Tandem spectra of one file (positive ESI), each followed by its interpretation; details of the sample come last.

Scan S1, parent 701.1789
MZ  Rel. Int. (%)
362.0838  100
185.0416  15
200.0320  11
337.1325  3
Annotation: Tentative formulas, best first: C43H24F3N4O3+ (score 0.34, explains 79%). RT = 2.9 min

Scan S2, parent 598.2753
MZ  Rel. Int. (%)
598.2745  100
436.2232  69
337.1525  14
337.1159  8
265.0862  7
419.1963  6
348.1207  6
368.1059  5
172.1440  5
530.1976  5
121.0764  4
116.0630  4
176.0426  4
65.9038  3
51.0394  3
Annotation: Tentatively O=C1C=Cc2ccc(OC3OC(CO)C(O)C(O)C3O)c(c2)Oc2ccc(cc2)C=CC(=O)NCCCNCCCCN1 or a related isomer (C31H39N3O9, [M+H]+). Likely class: Organooxygen compounds. This scan alone may not settle the call. Estimated probability 0.51. RT = 3.0 min.
Structure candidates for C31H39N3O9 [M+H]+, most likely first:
O=C1C=Cc2ccc(OC3OC(CO)C(O)C(O)C3O)c(c2)Oc2ccc(cc2)C=CC(=O)NCCCNCCCCN1, p=29%
O=C1C=Cc2ccc(cc2)Oc2cc(ccc2OC2OC(CO)C(O)C(O)C2O)C=CC(=O)NCCCNCCCCN1 (in silico), p=4%
none of these, p=67%
Peak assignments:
121.0764 = C7H9N2+
172.1440 = C8H18N3O+
265.0862 = C17H13O3+
337.1159 = C16H19NO7+•
337.1525 = C20H21N2O3+
419.1963 = C25H27N2O4+
436.2232 = C25H30N3O4+
598.2745 = C31H40N3O9+ precursor

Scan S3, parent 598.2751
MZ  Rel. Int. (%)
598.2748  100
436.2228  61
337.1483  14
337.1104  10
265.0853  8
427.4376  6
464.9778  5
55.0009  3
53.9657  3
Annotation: Tentatively O=C1C=Cc2ccc(OC3OC(CO)C(O)C(O)C3O)c(c2)Oc2ccc(cc2)C=CC(=O)NCCCNCCCCN1 or a related isomer (C31H39N3O9, [M+H]+). Likely class: Organooxygen compounds. This scan alone may not settle the call. Estimated probability 0.51. RT = 3.0 min.
Structure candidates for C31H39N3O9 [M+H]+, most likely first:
O=C1C=Cc2ccc(OC3OC(CO)C(O)C(O)C3O)c(c2)Oc2ccc(cc2)C=CC(=O)NCCCNCCCCN1, p=29%
O=C1C=Cc2ccc(cc2)Oc2cc(ccc2OC2OC(CO)C(O)C(O)C2O)C=CC(=O)NCCCNCCCCN1 (in silico), p=4%
none of these, p=67%
Peak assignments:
265.0853 = C17H13O3+
337.1104 = C11H19N3O9+•
337.1483 = C14H25O9+
436.2228 = C25H30N3O4+
598.2748 = C31H40N3O9+ precursor

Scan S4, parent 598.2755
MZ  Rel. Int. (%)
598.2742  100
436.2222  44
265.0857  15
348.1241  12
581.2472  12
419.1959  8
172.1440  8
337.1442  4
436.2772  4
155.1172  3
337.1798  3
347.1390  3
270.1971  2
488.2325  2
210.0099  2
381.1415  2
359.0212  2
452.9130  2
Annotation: Tentatively O=C1C=Cc2ccc(OC3OC(CO)C(O)C(O)C3O)c(c2)Oc2ccc(cc2)C=CC(=O)NCCCNCCCCN1 or a related isomer (C31H39N3O9, [M+H]+). Likely class: Organooxygen compounds. Estimated probability 0.52. RT = 3.2 min.
Structure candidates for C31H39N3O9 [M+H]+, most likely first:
O=C1C=Cc2ccc(OC3OC(CO)C(O)C(O)C3O)c(c2)Oc2ccc(cc2)C=CC(=O)NCCCNCCCCN1, p=41%
O=C1C=Cc2ccc(cc2)Oc2cc(ccc2OC2OC(CO)C(O)C(O)C2O)C=CC(=O)NCCCNCCCCN1 (in silico), p=6%
none of these, p=53%
Peak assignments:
155.1172 = C8H15N2O+
172.1440 = C8H18N3O+
265.0857 = C17H13O3+
337.1442 = C21H21O4+
337.1798 = C22H25O3+
347.1390 = C21H19N2O3+
348.1241 = C21H18NO4+
419.1959 = C25H27N2O4+
436.2222 = C25H30N3O4+
581.2472 = C31H37N2O9+ (NH3 lost)
598.2742 = C31H40N3O9+ precursor

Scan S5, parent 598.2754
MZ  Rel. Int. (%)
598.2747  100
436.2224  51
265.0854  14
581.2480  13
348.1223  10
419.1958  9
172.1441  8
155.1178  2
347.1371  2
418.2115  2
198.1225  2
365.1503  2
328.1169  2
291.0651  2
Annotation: Tentatively O=C1C=Cc2ccc(OC3OC(CO)C(O)C(O)C3O)c(c2)Oc2ccc(cc2)C=CC(=O)NCCCNCCCCN1 or a related isomer (C31H39N3O9, [M+H]+). Likely class: Organooxygen compounds. Estimated probability 0.52. RT = 3.2 min.
Structure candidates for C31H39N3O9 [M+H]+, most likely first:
O=C1C=Cc2ccc(OC3OC(CO)C(O)C(O)C3O)c(c2)Oc2ccc(cc2)C=CC(=O)NCCCNCCCCN1, p=43%
O=C1C=Cc2ccc(cc2)Oc2cc(ccc2OC2OC(CO)C(O)C(O)C2O)C=CC(=O)NCCCNCCCCN1 (in silico), p=6%
none of these, p=51%
Peak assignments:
155.1178 = C8H15N2O+
172.1441 = C8H18N3O+
198.1225 = C9H16N3O2+
265.0854 = C17H13O3+
347.1371 = C21H19N2O3+
348.1223 = C21H18NO4+
418.2115 = C25H28N3O3+
419.1958 = C25H27N2O4+
436.2224 = C25H30N3O4+
581.2480 = C31H37N2O9+ (NH3 lost)
598.2747 = C31H40N3O9+ precursor

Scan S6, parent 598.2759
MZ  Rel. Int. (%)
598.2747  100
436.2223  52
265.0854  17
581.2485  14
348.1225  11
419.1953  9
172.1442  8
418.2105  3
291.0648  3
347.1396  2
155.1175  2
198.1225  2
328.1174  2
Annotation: Tentatively O=C1C=Cc2ccc(OC3OC(CO)C(O)C(O)C3O)c(c2)Oc2ccc(cc2)C=CC(=O)NCCCNCCCCN1 or a related isomer (C31H39N3O9, [M+H]+). Likely class: Organooxygen compounds. Estimated probability 0.52. RT = 3.2 min.
Structure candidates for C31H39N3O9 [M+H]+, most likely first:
O=C1C=Cc2ccc(OC3OC(CO)C(O)C(O)C3O)c(c2)Oc2ccc(cc2)C=CC(=O)NCCCNCCCCN1, p=43%
O=C1C=Cc2ccc(cc2)Oc2cc(ccc2OC2OC(CO)C(O)C(O)C2O)C=CC(=O)NCCCNCCCCN1 (in silico), p=6%
none of these, p=51%
Peak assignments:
172.1442 = C8H18N3O+
265.0854 = C17H13O3+
291.0648 = C18H11O4+
348.1225 = C21H18NO4+
418.2105 = C25H28N3O3+
419.1953 = C25H27N2O4+
436.2223 = C25H30N3O4+
581.2485 = C31H37N2O9+ (NH3 lost)
598.2747 = C31H40N3O9+ precursor

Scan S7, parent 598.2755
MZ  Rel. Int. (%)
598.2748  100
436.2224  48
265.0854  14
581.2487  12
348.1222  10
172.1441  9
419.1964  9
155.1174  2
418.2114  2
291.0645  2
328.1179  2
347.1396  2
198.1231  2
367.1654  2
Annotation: Tentatively O=C1C=Cc2ccc(OC3OC(CO)C(O)C(O)C3O)c(c2)Oc2ccc(cc2)C=CC(=O)NCCCNCCCCN1 or a related isomer (C31H39N3O9, [M+H]+). Likely class: Organooxygen compounds. Estimated probability 0.52. RT = 3.2 min.
Structure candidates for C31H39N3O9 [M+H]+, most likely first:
O=C1C=Cc2ccc(OC3OC(CO)C(O)C(O)C3O)c(c2)Oc2ccc(cc2)C=CC(=O)NCCCNCCCCN1, p=42%
O=C1C=Cc2ccc(cc2)Oc2cc(ccc2OC2OC(CO)C(O)C(O)C2O)C=CC(=O)NCCCNCCCCN1 (in silico), p=6%
none of these, p=52%
Peak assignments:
155.1174 = C8H15N2O+
172.1441 = C8H18N3O+
265.0854 = C17H13O3+
291.0645 = C18H11O4+
328.1179 = C18H18NO5+
348.1222 = C21H18NO4+
418.2114 = C25H28N3O3+
419.1964 = C25H27N2O4+
436.2224 = C25H30N3O4+
581.2487 = C31H37N2O9+ (NH3 lost)
598.2748 = C31H40N3O9+ precursor

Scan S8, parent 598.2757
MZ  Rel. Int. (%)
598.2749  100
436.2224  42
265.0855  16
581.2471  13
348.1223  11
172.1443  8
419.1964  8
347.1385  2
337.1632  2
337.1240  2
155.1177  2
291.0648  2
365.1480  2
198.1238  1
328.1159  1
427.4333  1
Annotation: Tentatively O=C1C=Cc2ccc(OC3OC(CO)C(O)C(O)C3O)c(c2)Oc2ccc(cc2)C=CC(=O)NCCCNCCCCN1 or a related isomer (C31H39N3O9, [M+H]+). Likely class: Organooxygen compounds. Estimated probability 0.52. RT = 3.2 min.
Structure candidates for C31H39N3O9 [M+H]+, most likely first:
O=C1C=Cc2ccc(OC3OC(CO)C(O)C(O)C3O)c(c2)Oc2ccc(cc2)C=CC(=O)NCCCNCCCCN1, p=42%
O=C1C=Cc2ccc(cc2)Oc2cc(ccc2OC2OC(CO)C(O)C(O)C2O)C=CC(=O)NCCCNCCCCN1 (in silico), p=6%
none of these, p=52%
Peak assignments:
155.1177 = C8H15N2O+
172.1443 = C8H18N3O+
265.0855 = C17H13O3+
291.0648 = C18H11O4+
337.1240 = C12H21N2O9+
337.1632 = C18H25O6+
347.1385 = C21H19N2O3+
348.1223 = C21H18NO4+
365.1480 = C21H21N2O4+
419.1964 = C25H27N2O4+
436.2224 = C25H30N3O4+
581.2471 = C31H37N2O9+ (NH3 lost)
598.2749 = C31H40N3O9+ precursor

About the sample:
Species: Capparis spinosa
MS platform: Orbitrap Fusion
Sample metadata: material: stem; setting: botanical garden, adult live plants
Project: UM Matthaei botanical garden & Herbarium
Keywords: Plant peptides
